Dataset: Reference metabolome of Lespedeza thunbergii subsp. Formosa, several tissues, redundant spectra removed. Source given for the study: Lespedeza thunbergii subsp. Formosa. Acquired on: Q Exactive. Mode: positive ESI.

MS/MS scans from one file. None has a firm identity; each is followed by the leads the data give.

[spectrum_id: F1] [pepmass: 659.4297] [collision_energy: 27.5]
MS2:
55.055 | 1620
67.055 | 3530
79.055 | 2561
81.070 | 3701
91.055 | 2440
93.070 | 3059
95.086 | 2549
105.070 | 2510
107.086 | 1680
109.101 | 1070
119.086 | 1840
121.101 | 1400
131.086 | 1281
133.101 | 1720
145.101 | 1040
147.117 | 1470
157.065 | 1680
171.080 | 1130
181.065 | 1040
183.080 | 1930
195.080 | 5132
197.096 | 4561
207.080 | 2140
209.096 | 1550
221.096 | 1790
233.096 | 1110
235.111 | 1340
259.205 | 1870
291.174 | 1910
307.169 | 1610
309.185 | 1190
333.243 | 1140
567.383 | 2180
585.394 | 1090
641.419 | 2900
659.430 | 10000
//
Formula candidates: C42H59O6+ 0.89. Assuming C42H59O6+: fragment formulas: 641.419 C42H57O5+, 585.394 C39H53O4+, 567.383 C39H51O3+, 333.243 C21H33O3+, 309.185 C21H25O2+, 307.169 C21H23O2+, 291.174 C21H23O+, 259.205 C18H27O+, 235.111 C17H15O+, 233.096 C17H13O+, 221.096 C16H13O+, 209.096 C15H13O+, 207.080 C15H11O+, 197.096 C14H13O+, 195.080 C14H11O+, 183.080 C13H11O+, 181.065 C13H9O+, 171.080 C12H11O+, 157.065 C11H9O+, 147.117 C11H15+, 145.101 C11H13+, 133.101 C10H13+, 131.086 C10H11+, 121.101 C9H13+, 119.086 C9H11+, 109.101 C8H13+, 107.086 C8H11+, 105.070 C8H9+, 95.086 C7H11+, 93.070 C7H9+, 91.055 C7H7+, 81.070 C6H9+, 79.055 C6H7+, 67.055 C5H7+, 55.055 C4H7+. Neutral losses: H2O to 641.419.

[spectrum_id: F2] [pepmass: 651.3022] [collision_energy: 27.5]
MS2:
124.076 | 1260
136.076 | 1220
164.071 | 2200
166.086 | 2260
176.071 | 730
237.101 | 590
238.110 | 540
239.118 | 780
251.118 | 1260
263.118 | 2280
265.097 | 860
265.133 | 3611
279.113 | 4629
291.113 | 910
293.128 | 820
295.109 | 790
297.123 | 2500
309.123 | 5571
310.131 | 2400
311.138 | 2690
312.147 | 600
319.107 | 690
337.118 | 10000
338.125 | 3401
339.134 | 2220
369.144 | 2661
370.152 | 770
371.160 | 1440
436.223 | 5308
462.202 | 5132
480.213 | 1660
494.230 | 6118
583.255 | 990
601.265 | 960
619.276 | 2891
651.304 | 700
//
C34H43N4O9+; most likely C34H42N4O9 as [M+H]+. No structure assigned. (p = 0.78).
Peak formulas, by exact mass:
- 124.076 C7H10NO+
- 136.076 C8H10NO+
- 164.071 C9H10NO2+
- 166.086 C9H12NO2+
- 176.071 C10H10NO2+
- 239.118 C15H15N2O+
- 251.118 C16H15N2O+
- 263.118 C17H15N2O+
- 265.097 C16H13N2O2+
- 265.133 C17H17N2O+
- 279.113 C17H15N2O2+
- 291.113 C18H15N2O2+
- 293.128 C18H17N2O2+
- 295.109 C17H15N2O3+
- 297.123 C17H17N2O3+
- 309.123 C18H17N2O3+
- 310.131 C18H18N2O3+•
- 311.138 C18H19N2O3+
- 319.107 C19H15N2O3+
- 337.118 C19H17N2O4+
- 338.125 C19H18N2O4+•
- 339.134 C19H19N2O4+
- 369.144 C20H21N2O5+
- 371.160 C20H23N2O5+
- 436.223 C25H30N3O4+
- 462.202 C26H28N3O5+
- 480.213 C26H30N3O6+
- 494.230 C27H32N3O6+
- 583.255 C33H35N4O6+
- 601.265 C33H37N4O7+
- 619.276 C33H39N4O8+
- 651.304 C34H43N4O9+ (precursor)

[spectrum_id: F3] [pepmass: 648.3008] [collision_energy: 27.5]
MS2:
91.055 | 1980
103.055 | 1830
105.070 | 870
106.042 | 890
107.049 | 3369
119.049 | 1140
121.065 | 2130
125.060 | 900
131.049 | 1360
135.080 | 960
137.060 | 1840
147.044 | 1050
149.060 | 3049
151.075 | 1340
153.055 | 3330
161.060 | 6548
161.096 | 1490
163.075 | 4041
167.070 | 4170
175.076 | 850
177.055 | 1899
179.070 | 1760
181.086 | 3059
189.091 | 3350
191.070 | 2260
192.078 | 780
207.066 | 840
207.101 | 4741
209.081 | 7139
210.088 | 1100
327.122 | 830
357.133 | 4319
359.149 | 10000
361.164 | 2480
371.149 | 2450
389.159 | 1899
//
Tentative composition C33H46NO12+. (p = 0.80).
Peak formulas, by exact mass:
- 91.055 C7H7+
- 103.055 C8H7+
- 105.070 C8H9+
- 107.049 C7H7O+
- 119.049 C8H7O+
- 121.065 C8H9O+
- 125.060 C7H9O2+
- 131.049 C9H7O+
- 135.080 C9H11O+
- 137.060 C8H9O2+
- 147.044 C9H7O2+
- 149.060 C9H9O2+
- 151.075 C9H11O2+
- 153.055 C8H9O3+
- 161.060 C10H9O2+
- 161.096 C11H13O+
- 163.075 C10H11O2+
- 167.070 C9H11O3+
- 175.076 C11H11O2+
- 177.055 C10H9O3+
- 179.070 C10H11O3+
- 181.086 C10H13O3+
- 189.091 C12H13O2+
- 191.070 C11H11O3+
- 207.066 C11H11O4+
- 207.101 C12H15O3+
- 209.081 C11H13O4+
- 210.088 C11H14O4+•
- 327.122 C19H19O5+
- 357.133 C20H21O6+
- 359.149 C20H23O6+
- 361.164 C20H25O6+
- 371.149 C21H23O6+
- 389.159 C21H25O7+

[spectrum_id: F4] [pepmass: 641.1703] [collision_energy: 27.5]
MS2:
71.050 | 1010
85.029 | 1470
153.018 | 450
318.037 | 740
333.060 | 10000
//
[M+H]+ of C28H32O17; probably laricitrin 3-O-rutinoside, COc1cc(-c2oc3cc(O)cc(O)c3c(=O)c2OC2OC(COC3OC(C)C(O)C(O)C3O)C(O)C(O)C2O)cc(O)c1O or a near isomer. Likely class: Flavonoids. (p = 0.82).
Peak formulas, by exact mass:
- 71.050 C4H7O+
- 85.029 C4H5O2+
- 153.018 C7H5O4+
- 333.060 C16H13O8+

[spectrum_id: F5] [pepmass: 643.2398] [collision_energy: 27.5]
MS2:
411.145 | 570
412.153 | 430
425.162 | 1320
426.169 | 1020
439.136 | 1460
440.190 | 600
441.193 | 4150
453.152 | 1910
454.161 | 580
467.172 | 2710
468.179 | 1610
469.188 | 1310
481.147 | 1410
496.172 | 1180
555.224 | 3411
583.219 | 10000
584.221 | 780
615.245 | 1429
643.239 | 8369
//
C34H35N4O9+; most likely C34H34N4O9 as [M+H]+. No structure assigned. (p = 0.80).
Peak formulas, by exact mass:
- 425.162 C25H21N4O3+
- 453.152 C23H23N3O7+•
- 454.161 C23H24N3O7+
- 469.188 C27H25N4O4+
- 481.147 C24H23N3O8+•
- 496.172 C25H26N3O8+
- 555.224 C31H31N4O6+
- 583.219 C32H31N4O7+
- 615.245 C33H35N4O8+
- 643.239 C34H35N4O9+ (precursor)

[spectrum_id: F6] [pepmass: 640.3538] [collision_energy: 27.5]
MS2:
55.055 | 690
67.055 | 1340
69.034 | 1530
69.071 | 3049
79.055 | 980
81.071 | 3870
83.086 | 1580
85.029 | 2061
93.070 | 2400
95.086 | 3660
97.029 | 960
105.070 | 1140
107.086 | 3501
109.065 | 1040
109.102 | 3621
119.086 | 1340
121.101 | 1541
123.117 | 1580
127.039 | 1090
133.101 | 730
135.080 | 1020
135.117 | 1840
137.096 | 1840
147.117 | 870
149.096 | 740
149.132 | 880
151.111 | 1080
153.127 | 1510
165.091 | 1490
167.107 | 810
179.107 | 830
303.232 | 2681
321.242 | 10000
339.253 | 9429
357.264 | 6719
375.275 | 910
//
Formula candidates: C29H54NO14+ 0.80. Top candidate: [M+NH4]+ of C29H50O14. Assuming C29H54NO14+: peaks explained: 375.275 C20H39O6+, 357.264 C20H37O5+, 339.253 C20H35O4+, 321.242 C20H33O3+, 303.232 C20H31O2+, 179.107 C11H15O2+, 167.107 C10H15O2+, 165.091 C10H13O2+, 153.127 C10H17O+, 151.111 C10H15O+, 149.132 C11H17+, 149.096 C10H13O+, 147.117 C11H15+, 137.096 C9H13O+, 135.117 C10H15+, 135.080 C9H11O+, 133.101 C10H13+, 127.039 C6H7O3+, 123.117 C9H15+, 121.101 C9H13+, 119.086 C9H11+, 109.102 C8H13+, 109.065 C7H9O+, 107.086 C8H11+, 105.070 C8H9+, 97.029 C5H5O2+, 95.086 C7H11+, 93.070 C7H9+, 85.029 C4H5O2+, 83.086 C6H11+, 81.071 C6H9+, 79.055 C6H7+, 69.071 C5H9+, 69.034 C4H5O+, 67.055 C5H7+, 55.055 C4H7+.

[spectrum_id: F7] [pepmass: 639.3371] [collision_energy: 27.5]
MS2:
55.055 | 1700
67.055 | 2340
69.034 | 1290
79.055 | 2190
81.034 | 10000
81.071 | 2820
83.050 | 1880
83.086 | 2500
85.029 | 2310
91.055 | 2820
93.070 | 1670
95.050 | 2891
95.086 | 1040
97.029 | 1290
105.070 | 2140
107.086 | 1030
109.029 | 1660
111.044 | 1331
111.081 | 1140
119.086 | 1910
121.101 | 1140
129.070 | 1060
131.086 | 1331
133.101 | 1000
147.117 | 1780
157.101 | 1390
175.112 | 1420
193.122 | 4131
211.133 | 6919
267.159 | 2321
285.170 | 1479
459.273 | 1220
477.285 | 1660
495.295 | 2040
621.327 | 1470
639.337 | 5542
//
Tentative composition C33H51O12+. (p = 0.81).
Peak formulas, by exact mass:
- 55.055 C4H7+
- 67.055 C5H7+
- 69.034 C4H5O+
- 79.055 C6H7+
- 81.034 C5H5O+
- 81.071 C6H9+
- 83.050 C5H7O+
- 83.086 C6H11+
- 85.029 C4H5O2+
- 91.055 C7H7+
- 93.070 C7H9+
- 95.050 C6H7O+
- 95.086 C7H11+
- 97.029 C5H5O2+
- 105.070 C8H9+
- 107.086 C8H11+
- 109.029 C6H5O2+
- 111.044 C6H7O2+
- 111.081 C7H11O+
- 119.086 C9H11+
- 121.101 C9H13+
- 129.070 C10H9+
- 131.086 C10H11+
- 133.101 C10H13+
- 147.117 C11H15+
- 157.101 C12H13+
- 175.112 C12H15O+
- 193.122 C12H17O2+
- 211.133 C12H19O3+
- 267.159 C15H23O4+
- 285.170 C15H25O5+
- 459.273 C27H39O6+
- 477.285 C27H41O7+
- 495.295 C27H43O8+
- 621.327 C33H49O11+
- 639.337 C33H51O12+ (precursor)

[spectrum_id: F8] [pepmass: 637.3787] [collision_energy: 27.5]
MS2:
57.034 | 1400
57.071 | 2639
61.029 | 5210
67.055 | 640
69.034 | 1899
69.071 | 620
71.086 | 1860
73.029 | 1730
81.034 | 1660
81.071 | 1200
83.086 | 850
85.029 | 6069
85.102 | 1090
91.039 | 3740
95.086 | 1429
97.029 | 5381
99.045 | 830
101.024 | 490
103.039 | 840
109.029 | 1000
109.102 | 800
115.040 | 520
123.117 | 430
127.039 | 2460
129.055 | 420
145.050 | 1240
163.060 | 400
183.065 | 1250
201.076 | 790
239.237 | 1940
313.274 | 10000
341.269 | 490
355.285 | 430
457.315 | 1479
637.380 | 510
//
Tentative composition C31H57O13+.
Peak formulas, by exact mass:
- 57.034 C3H5O+
- 57.071 C4H9+
- 61.029 C2H5O2+
- 67.055 C5H7+
- 69.034 C4H5O+
- 69.071 C5H9+
- 71.086 C5H11+
- 73.029 C3H5O2+
- 81.034 C5H5O+
- 81.071 C6H9+
- 83.086 C6H11+
- 85.029 C4H5O2+
- 85.102 C6H13+
- 91.039 C3H7O3+
- 95.086 C7H11+
- 97.029 C5H5O2+
- 99.045 C5H7O2+
- 101.024 C4H5O3+
- 103.039 C4H7O3+
- 109.029 C6H5O2+
- 109.102 C8H13+
- 115.040 C5H7O3+
- 123.117 C9H15+
- 127.039 C6H7O3+
- 129.055 C6H9O3+
- 145.050 C6H9O4+
- 163.060 C6H11O5+
- 183.065 C9H11O4+
- 201.076 C9H13O5+
- 239.237 C16H31O+
- 313.274 C19H37O3+
- 341.269 C20H37O4+
- 355.285 C21H39O4+
- 457.315 C25H45O7+
- 637.380 C31H57O13+ (precursor)

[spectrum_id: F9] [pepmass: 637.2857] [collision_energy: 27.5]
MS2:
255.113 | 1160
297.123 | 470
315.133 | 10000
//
Tentative composition C33H41N4O9+. (p = 0.68).
Peak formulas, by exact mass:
- 255.113 C15H15N2O2+
- 297.123 C17H17N2O3+
- 315.133 C17H19N2O4+

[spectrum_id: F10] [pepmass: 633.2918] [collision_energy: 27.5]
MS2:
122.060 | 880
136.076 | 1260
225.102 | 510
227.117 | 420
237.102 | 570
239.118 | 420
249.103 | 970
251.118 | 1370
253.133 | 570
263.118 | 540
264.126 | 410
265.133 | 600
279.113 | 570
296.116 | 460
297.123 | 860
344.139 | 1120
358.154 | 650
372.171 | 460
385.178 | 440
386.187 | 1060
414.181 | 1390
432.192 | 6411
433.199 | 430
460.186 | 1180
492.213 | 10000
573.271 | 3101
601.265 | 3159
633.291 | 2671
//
C34H41N4O8+; most likely C34H40N4O8 as [M+H]+. No structure assigned. (p = 0.77).
Peak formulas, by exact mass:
- 122.060 C7H8NO+
- 136.076 C8H10NO+
- 225.102 C14H13N2O+
- 237.102 C15H13N2O+
- 239.118 C15H15N2O+
- 249.103 C16H13N2O+
- 251.118 C16H15N2O+
- 253.133 C16H17N2O+
- 263.118 C17H15N2O+
- 265.133 C17H17N2O+
- 279.113 C17H15N2O2+
- 344.139 C21H18N3O2+
- 358.154 C22H20N3O2+
- 372.171 C23H22N3O2+
- 385.178 C21H25N2O5+
- 386.187 C24H24N3O2+
- 414.181 C25H24N3O3+
- 432.192 C25H26N3O4+
- 433.199 C22H29N2O7+
- 460.186 C26H26N3O5+
- 492.213 C27H30N3O6+
- 573.271 C32H37N4O6+
- 601.265 C33H37N4O7+
- 633.291 C34H41N4O8+ (precursor)
Possible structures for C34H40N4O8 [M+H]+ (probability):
- 0.15 C=CC1=C(C)C(CC2=NC(=C3c4[nH]c(CC5NC(=O)C(C)=C5CCO)c(C)c4C(=O)C3C(=O)OC)C(CCC(=O)O)C2C)NC1=O (in silico)
- 0.03 COC(=O)C1C(=O)c2c([nH]c(Cc3[nH]c(C=O)c(C)c3CCO)c2C)C1=C1N=C(CC2NC(=O)C(C)=C2C)C(C)C1CCC(=O)O (in silico)
- 0.82 none of these

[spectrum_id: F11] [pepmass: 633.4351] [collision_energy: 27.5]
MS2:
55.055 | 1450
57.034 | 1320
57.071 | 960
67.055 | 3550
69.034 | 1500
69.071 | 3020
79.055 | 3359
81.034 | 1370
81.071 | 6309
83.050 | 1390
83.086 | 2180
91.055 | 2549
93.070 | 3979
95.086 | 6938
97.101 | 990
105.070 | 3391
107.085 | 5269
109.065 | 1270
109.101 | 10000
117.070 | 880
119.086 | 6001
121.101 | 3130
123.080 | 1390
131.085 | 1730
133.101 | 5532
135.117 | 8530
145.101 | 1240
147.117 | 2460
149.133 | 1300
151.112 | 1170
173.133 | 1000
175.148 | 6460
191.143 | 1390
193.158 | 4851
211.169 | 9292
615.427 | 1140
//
Tentative composition C37H61O8+. (p = 0.56).
Peak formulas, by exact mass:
- 55.055 C4H7+
- 57.034 C3H5O+
- 57.071 C4H9+
- 67.055 C5H7+
- 69.034 C4H5O+
- 69.071 C5H9+
- 79.055 C6H7+
- 81.034 C5H5O+
- 81.071 C6H9+
- 83.050 C5H7O+
- 83.086 C6H11+
- 91.055 C7H7+
- 93.070 C7H9+
- 95.086 C7H11+
- 97.101 C7H13+
- 105.070 C8H9+
- 107.085 C8H11+
- 109.065 C7H9O+
- 109.101 C8H13+
- 117.070 C9H9+
- 119.086 C9H11+
- 121.101 C9H13+
- 123.080 C8H11O+
- 131.085 C10H11+
- 133.101 C10H13+
- 135.117 C10H15+
- 145.101 C11H13+
- 147.117 C11H15+
- 149.133 C11H17+
- 151.112 C10H15O+
- 173.133 C13H17+
- 175.148 C13H19+
- 191.143 C13H19O+
- 193.158 C13H21O+
- 211.169 C13H23O2+
- 615.427 C37H59O7+

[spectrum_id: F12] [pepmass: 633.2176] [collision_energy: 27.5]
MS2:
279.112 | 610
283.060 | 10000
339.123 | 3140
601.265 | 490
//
C31H37O14+; most likely C31H36O14 as [M+H]+. No structure assigned. (p = 0.87).
Peak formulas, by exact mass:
- 283.060 C16H11O5+
- 339.123 C20H19O5+

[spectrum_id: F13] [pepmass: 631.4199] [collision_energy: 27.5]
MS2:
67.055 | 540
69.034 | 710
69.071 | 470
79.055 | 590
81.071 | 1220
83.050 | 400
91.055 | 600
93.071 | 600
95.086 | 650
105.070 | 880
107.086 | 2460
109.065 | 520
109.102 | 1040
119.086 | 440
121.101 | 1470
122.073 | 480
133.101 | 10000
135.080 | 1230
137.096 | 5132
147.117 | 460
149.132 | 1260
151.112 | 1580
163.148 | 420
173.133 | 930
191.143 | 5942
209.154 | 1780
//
Formula candidates: C37H59O8+ 0.76. Top candidate: [M+H]+ of C37H58O8. Assuming C37H59O8+: main product ions: 209.154 C13H21O2+, 191.143 C13H19O+, 173.133 C13H17+, 163.148 C12H19+, 151.112 C10H15O+, 149.132 C11H17+, 147.117 C11H15+, 137.096 C9H13O+, 135.080 C9H11O+, 133.101 C10H13+, 121.101 C9H13+, 119.086 C9H11+, 109.102 C8H13+, 109.065 C7H9O+, 107.086 C8H11+, 105.070 C8H9+, 95.086 C7H11+, 93.071 C7H9+, 91.055 C7H7+, 83.050 C5H7O+, 81.071 C6H9+, 79.055 C6H7+, 69.071 C5H9+, 69.034 C4H5O+, 67.055 C5H7+.

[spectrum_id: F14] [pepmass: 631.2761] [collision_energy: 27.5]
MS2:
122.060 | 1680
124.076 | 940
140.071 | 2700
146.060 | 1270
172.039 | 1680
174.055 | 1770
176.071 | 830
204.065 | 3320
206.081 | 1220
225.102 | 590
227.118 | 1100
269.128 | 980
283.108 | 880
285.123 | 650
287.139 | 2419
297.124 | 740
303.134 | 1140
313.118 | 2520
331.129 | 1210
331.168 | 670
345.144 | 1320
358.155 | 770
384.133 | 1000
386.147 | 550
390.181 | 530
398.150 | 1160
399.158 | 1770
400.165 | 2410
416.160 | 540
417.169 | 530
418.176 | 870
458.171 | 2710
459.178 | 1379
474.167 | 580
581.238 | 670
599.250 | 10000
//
Tentatively C=CC1=C(C)C(=Cc2[nH]c(C3c4[nH]c(CC5NC(=O)C(C)=C5CCO)c(C)c4C(=O)C3C(=O)OC)c(CCC(=O)O)c2C)NC1=O or a related isomer (C34H38N4O8, [M+H]+). (p = 0.51).
Peak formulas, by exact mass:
- 122.060 C7H8NO+
- 124.076 C7H10NO+
- 140.071 C7H10NO2+
- 146.060 C9H8NO+
- 172.039 C10H6NO2+
- 174.055 C10H8NO2+
- 176.071 C10H10NO2+
- 204.065 C11H10NO3+
- 206.081 C11H12NO3+
- 225.102 C14H13N2O+
- 227.118 C14H15N2O+
- 269.128 C16H17N2O2+
- 283.108 C16H15N2O3+
- 285.123 C16H17N2O3+
- 287.139 C16H19N2O3+
- 297.124 C17H17N2O3+
- 303.134 C16H19N2O4+
- 313.118 C17H17N2O4+
- 331.129 C17H19N2O5+
- 345.144 C18H21N2O5+
- 358.155 C22H20N3O2+
- 384.133 C23H18N3O3+
- 390.181 C23H24N3O3+
- 398.150 C24H20N3O3+
- 399.158 C24H21N3O3+•
- 400.165 C24H22N3O3+
- 416.160 C24H22N3O4+
- 418.176 C24H24N3O4+
- 458.171 C26H24N3O5+
- 459.178 C23H27N2O8+
- 474.167 C26H24N3O6+
- 599.250 C33H35N4O7+
Possible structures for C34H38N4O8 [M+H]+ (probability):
- 0.38 C=CC1=C(C)C(=Cc2[nH]c(C3c4[nH]c(CC5NC(=O)C(C)=C5CCO)c(C)c4C(=O)C3C(=O)OC)c(CCC(=O)O)c2C)NC1=O
- 0.06 C=CC1=C(C)C(c2[nH]c(C3c4[nH]c(Cc5[nH]c(C=O)c(C)c5CCO)c(C)c4C(=O)C3C(=O)OC)c(CCC(=O)O)c2C)NC1=O
- 0.56 none of these

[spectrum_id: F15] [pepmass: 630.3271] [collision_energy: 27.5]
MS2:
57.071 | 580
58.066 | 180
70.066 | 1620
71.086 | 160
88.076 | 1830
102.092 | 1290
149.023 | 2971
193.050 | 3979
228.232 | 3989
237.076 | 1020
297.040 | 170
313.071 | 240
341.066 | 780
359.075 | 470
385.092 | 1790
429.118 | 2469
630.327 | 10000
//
Formula candidates: C34H48NO10+ 0.62. Assuming C34H48NO10+: fragment formulas: 429.118 C22H21O9+, 385.092 C20H17O8+, 359.075 C18H15O8+, 341.066 C18H13O7+, 313.071 C17H13O6+, 297.040 C16H9O6+, 237.076 C12H13O5+, 228.232 C14H30NO+, 193.050 C10H9O4+, 149.023 C8H5O3+, 71.086 C5H11+, 57.071 C4H9+.

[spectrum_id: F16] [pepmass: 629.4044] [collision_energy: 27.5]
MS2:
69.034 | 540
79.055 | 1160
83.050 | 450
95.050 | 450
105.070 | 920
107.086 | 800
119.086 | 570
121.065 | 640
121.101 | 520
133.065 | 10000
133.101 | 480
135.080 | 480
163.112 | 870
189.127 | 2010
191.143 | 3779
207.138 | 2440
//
Formula candidates: C37H57O8+ 0.86. Top candidate: [M+H]+ of C37H56O8. Assuming C37H57O8+: peaks explained: 207.138 C13H19O2+, 191.143 C13H19O+, 189.127 C13H17O+, 163.112 C11H15O+, 135.080 C9H11O+, 133.101 C10H13+, 133.065 C9H9O+, 121.101 C9H13+, 121.065 C8H9O+, 119.086 C9H11+, 107.086 C8H11+, 105.070 C8H9+, 95.050 C6H7O+, 83.050 C5H7O+, 79.055 C6H7+, 69.034 C4H5O+.
